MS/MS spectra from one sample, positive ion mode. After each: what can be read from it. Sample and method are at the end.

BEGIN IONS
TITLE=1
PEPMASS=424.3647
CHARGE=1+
89.0596 999
239.1489 630 C10H23O6+
133.0858 587
177.1121 79
151.0964 59 C6H15O4+
195.1226 58 C8H19O5+
END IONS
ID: [M+NH4]+ of C22H46O6; probably Laureth-5, CCCCCCCCCCCCOCCOCCOCCOCCOCCO or a near isomer. Class: Organooxygen compounds. (p = 0.78). Observed at 649 s.
Structure candidates for C22H46O6 [M+NH4]+, most likely first: Laureth-5, CCCCCCCCCCCCOCCOCCOCCOCCOCCO: 27% | CCCCCCCCCCC(C)OCCOCCOCCOCCOCCO: 17% | CCCCCCCCCC(CC)OCCOCCOCCOCCOCCO: 9% | CCCCCCCC(CCCC)OCCOCCOCCOCCOCCO: 4% | none of these: 43%

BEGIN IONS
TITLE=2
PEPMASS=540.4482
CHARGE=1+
89.0596 999
133.0859 687
327.2015 572 C14H31O8+
177.1122 118
283.1759 52 C12H27O7+
540.4448 52 precursor
239.1490 48 C10H23O6+
87.0439 40
221.1387 36
END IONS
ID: [M+NH4]+ of C28H58O8; a weak lead is CCCCCCCCCCCCCCOCCOCCOCCOCCOCCOCCOCCO or something close to it. Class: Organooxygen compounds. (p = 0.61). Observed at 650 s.
Structure candidates for C28H58O8 [M+NH4]+, most likely first: CCCCCCCCCCCCCCOCCOCCOCCOCCOCCOCCOCCO: 61% | none of these: 39%

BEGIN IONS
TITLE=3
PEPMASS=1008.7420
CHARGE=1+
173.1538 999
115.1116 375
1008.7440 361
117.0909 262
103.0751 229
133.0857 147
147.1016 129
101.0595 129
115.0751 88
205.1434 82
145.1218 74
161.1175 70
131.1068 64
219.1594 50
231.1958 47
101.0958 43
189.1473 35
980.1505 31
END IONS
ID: By mass alone: 173.1538 C10H21O2+, 161.1175 C8H17O3+, 147.1016 C7H15O3+, 131.1068 C7H15O2+, 117.0909 C6H13O2+. Observed at 650 s.

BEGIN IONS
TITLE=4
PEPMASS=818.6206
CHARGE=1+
145.1222 999 C8H17O2+
173.1537 968 C10H21O2+
117.0908 470 C6H13O2+
115.1115 379 C7H15O+
89.0595 258 C4H9O2+
818.6204 248 precursor
103.0751 153 C5H11O2+
133.0859 137
115.0752 120 C6H11O2+
175.1329 112 C9H19O3+
101.0595 100 C5H9O2+
101.0958 96 C6H13O+
161.1172 92 C8H17O3+
203.1641 90 C11H23O3+
233.1752 78 C12H25O4+
147.1015 75 C7H15O3+
219.1593 66 C11H23O4+
177.1125 63 C8H17O4+
97.0645 50 C6H9O+
231.1959 50 C13H27O3+
99.0802 48 C6H11O+
159.1379 41 C9H19O2+
END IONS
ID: C41H88NO14+; most likely C41H84O14 as [M+NH4]+. No structure assigned. A better scan would help confirm this. (p = 0.72). Observed at 651 s.
Structure candidates for C41H84O14 [M+NH4]+, most likely first: CCCCCCCCCCCCCCCOCCOCCOCCOCCOCCOCCOCCOCCOCCOCCOCCOCCOCCO: 37% | none of these: 63%

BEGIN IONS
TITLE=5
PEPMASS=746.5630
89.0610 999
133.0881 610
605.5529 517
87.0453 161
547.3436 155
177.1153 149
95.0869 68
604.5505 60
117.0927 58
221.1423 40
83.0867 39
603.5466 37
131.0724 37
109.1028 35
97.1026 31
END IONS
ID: Ion formula probably C37H80NO13+. A better scan would help confirm this. Observed at 652 s.

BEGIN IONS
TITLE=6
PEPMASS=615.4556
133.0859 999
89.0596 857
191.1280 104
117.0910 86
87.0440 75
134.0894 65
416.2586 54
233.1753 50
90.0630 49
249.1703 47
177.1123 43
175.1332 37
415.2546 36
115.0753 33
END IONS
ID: By mass alone: 117.0910 C6H13O2+, 89.0596 C4H9O2+, 87.0440 C4H7O2+. Observed at 652 s.

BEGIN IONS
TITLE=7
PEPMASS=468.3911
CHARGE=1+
89.0598 999
283.1759 589 C12H27O7+
133.0861 569
177.1125 130
195.1230 51 C8H19O5+
239.1495 48 C10H23O6+
END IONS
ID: C24H54NO7+; most likely C24H50O7 as [M+NH4]+. No structure assigned. Class: Organooxygen compounds. (p = 0.84). Observed at 652 s.
Structure candidates for C24H50O7 [M+NH4]+, most likely first: Hexaethylene glycol monododecyl ether, CCCCCCCCCCCCOCCOCCOCCOCCOCCOCCO: 38% | CCCCCCCCCCC(C)OCCOCCOCCOCCOCCOCCO (in silico): 5% | none of these: 57%

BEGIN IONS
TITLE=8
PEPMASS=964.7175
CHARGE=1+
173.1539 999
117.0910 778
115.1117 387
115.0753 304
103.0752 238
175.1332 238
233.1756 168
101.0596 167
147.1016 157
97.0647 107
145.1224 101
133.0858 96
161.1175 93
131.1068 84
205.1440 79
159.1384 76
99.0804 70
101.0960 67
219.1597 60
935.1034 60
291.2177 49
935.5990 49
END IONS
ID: By mass alone: 173.1539 C10H21O2+, 161.1175 C8H17O3+, 159.1384 C9H19O2+, 147.1016 C7H15O3+, 145.1224 C8H17O2+, 131.1068 C7H15O2+, 117.0910 C6H13O2+, 115.1117 C7H15O+, 115.0753 C6H11O2+, 103.0752 C5H11O2+, 101.0960 C6H13O+, 101.0596 C5H9O2+, 99.0804 C6H11O+, 97.0647 C6H9O+. Observed at 653 s.

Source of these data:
Organism: Escherichia coli
Instrument: Orbitrap ID-X
Sample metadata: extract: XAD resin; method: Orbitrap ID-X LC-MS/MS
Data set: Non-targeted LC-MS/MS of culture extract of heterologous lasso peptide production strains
